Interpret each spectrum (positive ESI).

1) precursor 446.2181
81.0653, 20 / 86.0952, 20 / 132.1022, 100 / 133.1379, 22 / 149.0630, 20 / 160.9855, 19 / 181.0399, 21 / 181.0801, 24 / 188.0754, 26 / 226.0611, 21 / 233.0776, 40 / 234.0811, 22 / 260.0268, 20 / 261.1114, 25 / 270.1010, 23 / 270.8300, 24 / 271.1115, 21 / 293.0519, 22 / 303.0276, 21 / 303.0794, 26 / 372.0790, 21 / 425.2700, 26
Best ion formula, uncertain: C24H32NO7+. Some main peaks are unassigned, so the spectrum may be mixed. Eluted at 73 s.

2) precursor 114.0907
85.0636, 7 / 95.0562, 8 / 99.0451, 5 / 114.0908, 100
Best ion formula, uncertain: C6H12NO+. A better scan would help confirm this. Eluted at 92 s.

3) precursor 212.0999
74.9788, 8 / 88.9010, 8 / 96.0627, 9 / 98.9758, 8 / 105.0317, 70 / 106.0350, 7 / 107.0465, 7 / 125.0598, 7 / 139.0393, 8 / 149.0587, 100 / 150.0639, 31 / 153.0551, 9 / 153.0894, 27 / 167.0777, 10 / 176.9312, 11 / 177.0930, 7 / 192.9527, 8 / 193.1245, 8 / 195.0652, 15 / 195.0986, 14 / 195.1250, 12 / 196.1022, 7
Neutral losses: CH3NO to 167.0777. Eluted at 103 s.

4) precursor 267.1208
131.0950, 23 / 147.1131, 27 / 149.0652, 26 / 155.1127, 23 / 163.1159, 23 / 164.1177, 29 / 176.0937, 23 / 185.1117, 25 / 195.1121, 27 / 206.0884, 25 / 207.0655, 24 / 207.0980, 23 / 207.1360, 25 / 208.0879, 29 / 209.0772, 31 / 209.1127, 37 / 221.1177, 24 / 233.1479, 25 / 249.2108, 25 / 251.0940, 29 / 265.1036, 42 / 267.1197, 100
Best ion formula, uncertain: C12H20NaO5+. Another ion of the same compound would help confirm this. Some main peaks are unassigned, so the spectrum may be mixed. Eluted at 133 s.

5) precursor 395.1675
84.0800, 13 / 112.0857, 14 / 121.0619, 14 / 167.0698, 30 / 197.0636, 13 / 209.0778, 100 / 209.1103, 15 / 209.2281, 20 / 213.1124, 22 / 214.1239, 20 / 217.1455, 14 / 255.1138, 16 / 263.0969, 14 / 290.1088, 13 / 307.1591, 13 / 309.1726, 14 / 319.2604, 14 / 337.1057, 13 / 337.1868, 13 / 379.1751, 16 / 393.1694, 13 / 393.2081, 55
Small ions: 112.0857 C5H10N3+, 84.0800 C5H10N+. Eluted at 139 s.

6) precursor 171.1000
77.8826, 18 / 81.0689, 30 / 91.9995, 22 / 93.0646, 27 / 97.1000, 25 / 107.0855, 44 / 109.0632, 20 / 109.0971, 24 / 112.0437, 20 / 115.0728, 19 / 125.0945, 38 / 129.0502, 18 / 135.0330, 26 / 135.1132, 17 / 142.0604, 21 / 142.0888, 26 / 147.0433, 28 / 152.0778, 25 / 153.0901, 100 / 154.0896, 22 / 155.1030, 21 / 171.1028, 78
Neutral losses: CH2O2 to 125.0945, C2H2O3 to 97.1000. Small ions: 107.0855 C8H11+, 97.1000 C7H13+, 81.0689 C6H9+. Eluted at 146 s.

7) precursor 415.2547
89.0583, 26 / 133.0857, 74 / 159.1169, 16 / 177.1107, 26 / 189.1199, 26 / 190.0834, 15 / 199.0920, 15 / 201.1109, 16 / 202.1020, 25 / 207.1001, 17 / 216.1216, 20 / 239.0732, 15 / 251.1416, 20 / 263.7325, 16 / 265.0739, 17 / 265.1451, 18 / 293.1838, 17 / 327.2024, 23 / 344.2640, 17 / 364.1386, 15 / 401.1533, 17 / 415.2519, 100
Likely Nonaethylene glycol, OCCOCCOCCOCCOCCOCCOCCOCCOCCO (C18H38O10, [M+H]+). Some main peaks are unassigned, so the spectrum may be mixed. Eluted at 159 s.

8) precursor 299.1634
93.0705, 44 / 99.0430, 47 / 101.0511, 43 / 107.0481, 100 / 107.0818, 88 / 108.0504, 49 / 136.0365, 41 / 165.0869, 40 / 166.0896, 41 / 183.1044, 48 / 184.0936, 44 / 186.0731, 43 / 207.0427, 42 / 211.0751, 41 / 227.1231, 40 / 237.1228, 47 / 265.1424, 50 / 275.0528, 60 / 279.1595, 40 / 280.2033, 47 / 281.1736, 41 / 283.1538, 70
Best ion formula, uncertain: C19H23O3+. The call may need more than this one scan. Some main peaks are unassigned, so the spectrum may be mixed. Eluted at 214 s.

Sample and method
Source: Homo sapiens
Instrument: maXis
Preparation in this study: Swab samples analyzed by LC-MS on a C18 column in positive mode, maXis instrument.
Material: skin swab, navel
Method: C18 column, positive mode, maXis
Dataset: Surferbiome London
